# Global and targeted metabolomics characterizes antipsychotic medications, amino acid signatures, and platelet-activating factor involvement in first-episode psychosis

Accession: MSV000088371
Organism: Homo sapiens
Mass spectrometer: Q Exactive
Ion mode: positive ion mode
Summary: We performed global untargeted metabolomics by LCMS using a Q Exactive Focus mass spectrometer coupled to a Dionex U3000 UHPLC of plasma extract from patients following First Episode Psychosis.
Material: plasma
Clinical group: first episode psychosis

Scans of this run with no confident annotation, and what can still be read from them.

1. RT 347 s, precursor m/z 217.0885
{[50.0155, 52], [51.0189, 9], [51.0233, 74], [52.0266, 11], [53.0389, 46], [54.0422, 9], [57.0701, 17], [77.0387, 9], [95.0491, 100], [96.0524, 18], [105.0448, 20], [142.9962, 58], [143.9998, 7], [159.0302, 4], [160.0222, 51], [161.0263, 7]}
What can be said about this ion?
Fragments with one fitting formula: 95.0491 C6H7O+, 57.0701 C4H9+, 53.0389 C4H5+, 51.0233 C4H3+.

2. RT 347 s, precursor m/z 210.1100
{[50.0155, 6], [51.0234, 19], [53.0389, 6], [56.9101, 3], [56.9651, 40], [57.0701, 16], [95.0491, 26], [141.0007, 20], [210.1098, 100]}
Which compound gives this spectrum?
Ion formula probably C9H17NNaO3+. Another ion of the same compound would help confirm this. Estimated probability 0.57.
Annotated peaks: 210.1098: C9H17NNaO3+ (precursor); 95.0491: C6H7O+; 57.0701: C4H9+; 53.0389: C4H5+; 51.0234: C4H3+; 50.0155: C4H2+•

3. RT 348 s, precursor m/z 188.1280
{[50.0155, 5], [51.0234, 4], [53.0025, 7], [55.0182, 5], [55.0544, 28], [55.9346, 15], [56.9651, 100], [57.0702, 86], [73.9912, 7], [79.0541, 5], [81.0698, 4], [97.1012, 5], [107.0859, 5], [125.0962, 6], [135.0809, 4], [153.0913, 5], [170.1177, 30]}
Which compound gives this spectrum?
Ion formula probably C9H18NO3+. Estimated probability 0.54.
Annotated peaks: 170.1177: C9H16NO2+; 153.0913: C9H13O2+; 135.0809: C9H11O+; 125.0962: C8H13O+; 107.0859: C8H11+; 97.1012: C7H13+; 81.0698: C6H9+; 79.0541: C6H7+; 57.0702: C4H9+; 55.0544: C4H7+; 55.0182: C3H3O+; 53.0025: C3HO+; 51.0234: C4H3+
